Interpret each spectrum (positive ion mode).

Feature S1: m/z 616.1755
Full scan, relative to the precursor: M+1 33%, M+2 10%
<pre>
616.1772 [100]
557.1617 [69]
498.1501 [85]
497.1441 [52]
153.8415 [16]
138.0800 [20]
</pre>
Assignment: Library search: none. Formula candidates: C24H36NNaO14P+ (score 0.09, explains 88%). Retention 8.2 min. Collision energy 50.

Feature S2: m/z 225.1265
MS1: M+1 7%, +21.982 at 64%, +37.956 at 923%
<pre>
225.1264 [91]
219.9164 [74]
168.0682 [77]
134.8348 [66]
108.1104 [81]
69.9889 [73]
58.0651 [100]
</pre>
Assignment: The ion is C8H21N2O3S+. This scan alone may not settle the call. Much of the strong signal is not assigned to this ion. Retention 8.2 min. Collision energy 50.

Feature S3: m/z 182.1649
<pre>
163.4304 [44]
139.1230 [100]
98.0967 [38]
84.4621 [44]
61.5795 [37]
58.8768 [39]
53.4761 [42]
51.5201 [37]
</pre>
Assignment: The ion is C10H20N3+. Much of the strong signal is not assigned to this ion. The spectrum may be mixed. Retention 8.3 min. Collision energy 50.

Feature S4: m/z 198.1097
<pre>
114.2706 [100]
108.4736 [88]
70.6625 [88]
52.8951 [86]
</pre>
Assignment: The ion is C8H17NNaO3+. Another ion of the same compound would help confirm this. Much of the strong signal is not assigned to this ion. The spectrum may be mixed. Retention 8.2 min. Collision energy 50.

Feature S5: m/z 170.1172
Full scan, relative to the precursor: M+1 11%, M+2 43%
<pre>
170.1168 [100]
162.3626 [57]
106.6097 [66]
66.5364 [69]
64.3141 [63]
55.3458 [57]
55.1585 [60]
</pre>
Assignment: Best ion formula, uncertain: C9H16NO2+. This scan alone may not settle the call. Much of the strong signal is not assigned to this ion. Retention 8.1 min. Collision energy 50.

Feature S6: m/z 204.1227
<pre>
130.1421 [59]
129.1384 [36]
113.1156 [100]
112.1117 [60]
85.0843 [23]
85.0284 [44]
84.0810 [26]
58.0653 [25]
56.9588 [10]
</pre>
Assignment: The ion is C9H18NO4+. Much of the strong signal is not assigned to this ion. The spectrum may be mixed. Retention 8.1 min. Collision energy 50.

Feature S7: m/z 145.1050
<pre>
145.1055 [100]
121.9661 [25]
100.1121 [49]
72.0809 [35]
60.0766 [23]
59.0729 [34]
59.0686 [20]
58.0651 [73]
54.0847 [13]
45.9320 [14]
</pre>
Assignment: The ion is C7H14NO2+. What was isolated is the M+1 isotope of that ion. Confidence 0.98. The spectrum may be mixed. Retention 8.0 min. Collision energy 50.

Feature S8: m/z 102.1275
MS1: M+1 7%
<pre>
102.1277 [100] (C6H16N+ precursor)
74.0965 [15] (C4H12N+ loss of C2H4)
46.0651 [11] (C2H8N+ loss of C4H8)
44.2793 [5]
41.8157 [5]
</pre>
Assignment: Ion C6H16N+, likely [M+H]+ of C6H15N; structure open. Likely class: Organonitrogen compounds. This scan alone may not settle the call. Confidence 0.79. Retention 8.0 min. Collision energy 50.
Structure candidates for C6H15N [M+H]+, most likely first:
  Triethylamine, CCN(CC)CC (44%)
  hexylamine, CCCCCCN (6%)
  something else (50%)

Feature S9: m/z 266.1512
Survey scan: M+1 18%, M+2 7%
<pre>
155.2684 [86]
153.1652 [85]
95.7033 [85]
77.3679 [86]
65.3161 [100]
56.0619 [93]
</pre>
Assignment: The ion is C13H25KNO2+. Another ion of the same compound would help confirm this. Much of the strong signal is not assigned to this ion. Retention 7.9 min. Collision energy 50.

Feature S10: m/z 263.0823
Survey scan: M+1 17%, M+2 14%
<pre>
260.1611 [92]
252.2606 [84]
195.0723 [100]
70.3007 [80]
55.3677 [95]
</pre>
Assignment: Best ion formula, uncertain: C8H20KN2O3S+. Another ion of the same compound would help confirm this. Much of the strong signal is not assigned to this ion. Retention 8.1 min. Collision energy 50.

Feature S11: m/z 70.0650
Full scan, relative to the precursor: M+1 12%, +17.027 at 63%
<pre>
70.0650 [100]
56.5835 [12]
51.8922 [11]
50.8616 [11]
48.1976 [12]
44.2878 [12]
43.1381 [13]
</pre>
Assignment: The ion is C4H8N+. Another ion of the same compound would help confirm this. Retention 8.1 min. Collision energy 50.

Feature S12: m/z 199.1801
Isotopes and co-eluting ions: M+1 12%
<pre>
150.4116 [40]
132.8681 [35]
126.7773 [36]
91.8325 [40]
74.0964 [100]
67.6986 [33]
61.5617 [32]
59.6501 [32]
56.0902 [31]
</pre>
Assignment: The ion is C11H23N2O+. This scan alone may not settle the call. Much of the strong signal is not assigned to this ion. Retention 7.9 min. Collision energy 50.

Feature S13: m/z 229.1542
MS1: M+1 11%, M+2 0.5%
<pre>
229.1546 [100] (C11H21N2O3+ precursor)
170.0814 [2] (C8H12NO3+ loss of C3H9N)
142.0863 [39] (C7H12NO2+ loss of C4H9NO)
124.0756 [6] (C7H10NO+)
114.0916 [2] (C6H12NO+)
114.0551 [6] (C5H8NO2+)
70.0651 [40] (C4H8N+ pyrrolinium (proline/pyrrolidine immonium))
69.9869 [2]
60.0807 [10] (C3H10N+ protonated trimethylamine)
58.0650 [8] (C3H8N+)
</pre>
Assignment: Likely Tmap, CC(C(=O)N1CCCC1C(=O)[O-])[N+](C)(C)C (C11H21N2O3, [M]+). Likely class: Carboxylic acids and derivatives. Confidence 0.70. Retention 8.0 min. Collision energy 50.
Structure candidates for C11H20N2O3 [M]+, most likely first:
  Tmap, CC(C(=O)N1CCCC1C(=O)[O-])[N+](C)(C)C (70%)
  something else (30%)

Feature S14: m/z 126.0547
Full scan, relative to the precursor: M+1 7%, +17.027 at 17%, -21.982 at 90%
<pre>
126.0550 [37] (C6H8NO2+ precursor)
108.0442 [100] (C6H6NO+ loss of H2O)
70.8548 [14]
50.5495 [14]
45.0151 [14]
</pre>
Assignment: Ion C6H8NO2+, likely [M+H]+ of C6H7NO2; structure open. This scan alone may not settle the call. Confidence 0.74. Retention 8.2 min. Collision energy 50.

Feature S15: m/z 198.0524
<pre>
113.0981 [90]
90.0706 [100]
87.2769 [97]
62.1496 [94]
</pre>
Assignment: The ion is C7H13KNO3+. Another ion of the same compound would help confirm this. Much of the strong signal is not assigned to this ion. The spectrum may be mixed. Retention 8.2 min. Collision energy 50.

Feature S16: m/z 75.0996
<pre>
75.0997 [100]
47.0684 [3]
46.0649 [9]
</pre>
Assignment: Tentatively Diethylamine, CCNCC (C4H11N, [M+H]+). What was isolated is the M+1 isotope of that ion. Confidence 0.56. Retention 7.9 min. Collision energy 50.

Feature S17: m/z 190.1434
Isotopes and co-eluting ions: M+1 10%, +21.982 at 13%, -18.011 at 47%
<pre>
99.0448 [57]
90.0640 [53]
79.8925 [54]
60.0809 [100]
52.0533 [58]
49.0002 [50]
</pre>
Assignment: Ion C9H20NO3+, likely [M+H]+ of C9H19NO3; structure open. Retention 7.9 min. Collision energy 50.

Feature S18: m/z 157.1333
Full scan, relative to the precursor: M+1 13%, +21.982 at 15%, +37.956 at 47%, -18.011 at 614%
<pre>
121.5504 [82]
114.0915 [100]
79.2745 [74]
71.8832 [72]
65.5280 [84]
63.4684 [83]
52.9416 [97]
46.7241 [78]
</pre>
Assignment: Ion C8H17N2O+, likely [M+H]+ of C8H16N2O; structure open. Much of the strong signal is not assigned to this ion. Retention 8.0 min. Collision energy 50.

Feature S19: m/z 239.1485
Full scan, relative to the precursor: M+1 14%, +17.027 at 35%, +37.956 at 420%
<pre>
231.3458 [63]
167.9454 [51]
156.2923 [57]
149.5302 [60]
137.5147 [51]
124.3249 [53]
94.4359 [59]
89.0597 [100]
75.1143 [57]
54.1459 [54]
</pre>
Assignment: The ion is C10H23O6+. This scan alone may not settle the call. Much of the strong signal is not assigned to this ion. Retention 7.9 min. Collision energy 50.

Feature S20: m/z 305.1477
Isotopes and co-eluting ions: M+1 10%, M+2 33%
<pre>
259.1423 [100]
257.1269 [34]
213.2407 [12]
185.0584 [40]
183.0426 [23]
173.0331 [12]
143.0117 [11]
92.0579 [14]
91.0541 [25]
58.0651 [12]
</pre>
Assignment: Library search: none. No formula scored well. Precursor loses CH2O2 to 259.1423. Low-mass fragments fit 91.0541 C7H7+, 58.0651 C3H8N+. Retention 8.2 min. Collision energy 50.

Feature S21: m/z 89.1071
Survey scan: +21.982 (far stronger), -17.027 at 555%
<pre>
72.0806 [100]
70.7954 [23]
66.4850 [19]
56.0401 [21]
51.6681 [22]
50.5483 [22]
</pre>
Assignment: The ion is C4H13N2+. Much of the strong signal is not assigned to this ion. Retention 8.2 min. Collision energy 50.

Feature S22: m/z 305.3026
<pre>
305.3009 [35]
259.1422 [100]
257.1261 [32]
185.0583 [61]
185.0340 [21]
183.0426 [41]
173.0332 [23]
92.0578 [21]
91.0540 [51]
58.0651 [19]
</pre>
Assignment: The ion is C21H38N+. What was isolated is the M+1 isotope of that ion. The spectrum may be mixed. Retention 8.2 min. Collision energy 50.

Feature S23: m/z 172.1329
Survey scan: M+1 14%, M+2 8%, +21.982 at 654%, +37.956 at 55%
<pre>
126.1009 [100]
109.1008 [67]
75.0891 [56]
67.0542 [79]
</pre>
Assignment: The ion is C9H18NO2+. Much of the strong signal is not assigned to this ion. Retention 8.2 min. Collision energy 50.

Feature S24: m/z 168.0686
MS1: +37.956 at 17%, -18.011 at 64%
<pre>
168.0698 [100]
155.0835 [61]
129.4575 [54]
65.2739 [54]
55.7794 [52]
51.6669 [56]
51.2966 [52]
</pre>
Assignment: Best ion formula, uncertain: C5H14NO3S+. This scan alone may not settle the call. Much of the strong signal is not assigned to this ion. Retention 8.1 min. Collision energy 50.

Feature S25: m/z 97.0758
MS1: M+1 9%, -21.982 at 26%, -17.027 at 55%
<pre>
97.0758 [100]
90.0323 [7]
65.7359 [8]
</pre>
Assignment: Best ion formula, uncertain: C5H9N2+. This scan alone may not settle the call. Retention 8.0 min. Collision energy 50.

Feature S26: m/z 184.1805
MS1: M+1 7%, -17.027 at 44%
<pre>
156.0206 [30]
113.1066 [64] (C6H13N2+ loss of C4H9N)
72.9275 [29]
72.0808 [100] (C4H10N+)
70.0654 [31] (C4H8N+)
52.9144 [26]
43.0608 [28]
</pre>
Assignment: Best ion formula, uncertain: C10H22N3+. Confidence 0.86. Retention 8.0 min. Collision energy 50.

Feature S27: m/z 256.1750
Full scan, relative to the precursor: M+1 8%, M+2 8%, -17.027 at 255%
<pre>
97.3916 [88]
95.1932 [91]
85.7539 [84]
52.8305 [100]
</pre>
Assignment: The ion is C10H26NO6+. Another ion of the same compound would help confirm this. Much of the strong signal is not assigned to this ion. Retention 8.0 min. Collision energy 50.

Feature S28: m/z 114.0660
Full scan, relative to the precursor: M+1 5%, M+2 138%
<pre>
114.0664 [100] (C4H8N3O+ precursor)
104.0820 [6]
97.0846 [8]
86.0715 [7] (C3H8N3+ loss of CO)
86.0600 [11]
72.0808 [30]
70.0650 [8]
58.0651 [10] (C3H8N+ loss of CN2O)
44.0494 [97] (C2H6N+ loss of C2H2N2O)
43.0177 [12] (C2H3O+ loss of C2H5N3)
</pre>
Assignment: Likely Creatinine, CN1CC(=O)NC1=N (C4H7N3O, [M+H]+). Likely class: Carboxylic acids and derivatives. Confidence 0.87. Retention 8.1 min. Collision energy 50.
Structure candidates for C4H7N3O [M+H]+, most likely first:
  Creatinine, CN1CC(=O)NC1=N (87%)
  something else (13%)

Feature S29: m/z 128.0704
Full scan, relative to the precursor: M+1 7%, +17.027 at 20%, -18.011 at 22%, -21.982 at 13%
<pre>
128.0711 [100] (C6H10NO2+ precursor)
82.0648 [93] (C5H8N+ loss of CH2O2)
63.0353 [19]
55.0541 [32] (C4H7+ loss of C2H3NO2)
</pre>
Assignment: Ion C6H10NO2+, likely [M+H]+ of C6H9NO2; structure open. Confidence 0.77. Retention 8.2 min. Collision energy 50.
Structure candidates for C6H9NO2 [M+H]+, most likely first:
  2,3,4,5-tetrahydropyridine-2-carboxylic acid, O=C(O)C1CCCC=N1 (20%)
  4-Methylene-proline, C=C1CNC(C(=O)O)C1 (11%)
  something else (69%)

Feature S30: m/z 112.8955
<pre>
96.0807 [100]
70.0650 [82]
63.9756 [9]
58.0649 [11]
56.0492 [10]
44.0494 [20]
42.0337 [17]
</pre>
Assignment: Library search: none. No formula scored well. The spectrum may be mixed. Retention 8.1 min. Collision energy 50.

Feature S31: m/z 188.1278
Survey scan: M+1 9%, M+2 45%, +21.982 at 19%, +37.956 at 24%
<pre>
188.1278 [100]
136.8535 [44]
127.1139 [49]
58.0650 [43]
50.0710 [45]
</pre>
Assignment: Best ion formula, uncertain: C9H18NO3+. Retention 7.9 min. Collision energy 50.

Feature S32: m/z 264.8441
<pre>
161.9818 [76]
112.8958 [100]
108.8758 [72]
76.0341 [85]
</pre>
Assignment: Likely inorganic or metal-containing ion. Confidence 0.65. Retention 8.0 min. Collision energy 50.

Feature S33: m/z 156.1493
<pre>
113.1076 [100] (C6H13N2+ loss of C2H5N)
111.0922 [29] (C6H11N2+ loss of C2H7N)
56.9847 [36]
</pre>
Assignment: Ion C8H18N3+, likely [M+H]+ of C8H17N3; structure open. Confidence 0.77. The spectrum may be mixed. Retention 8.2 min. Collision energy 50.
Structure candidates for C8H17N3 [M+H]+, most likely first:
  1-Ethyl-3-(3-dimethylaminopropyl)carbodiimide, CCN=C=NCCCN(C)C (37%)
  2-(2-propyl-4,5-dihydroimidazol-1-yl)ethanamine, CCCC1=NCCN1CCN (4%)
  something else (59%)

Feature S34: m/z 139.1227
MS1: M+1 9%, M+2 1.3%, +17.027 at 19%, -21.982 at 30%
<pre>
139.1228 [100] (C8H15N2+ precursor)
121.0397 [3]
111.0918 [10] (C6H11N2+ loss of C2H4)
110.0837 [3]
98.0965 [8] (C6H12N+ loss of C2H3N)
97.0764 [4] (C5H9N2+ loss of C3H6)
92.1103 [12]
81.0697 [3] (C6H9+ loss of C2H6N2)
70.0651 [7] (C4H8N+ loss of C4H7N)
42.0337 [4] (C2H4N+ loss of C6H11N)
</pre>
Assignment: The ion is C8H15N2+. Confidence 1.00. Retention 8.0 min. Collision energy 50.

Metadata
Organism or sample type: Homo sapiens (uninfected)
MS platform: Thermo Orbitrap Exploris 240
Time: 12 h
Material: red blood cells
Health: uninfected
Treatment: vehicle (DMSO)
This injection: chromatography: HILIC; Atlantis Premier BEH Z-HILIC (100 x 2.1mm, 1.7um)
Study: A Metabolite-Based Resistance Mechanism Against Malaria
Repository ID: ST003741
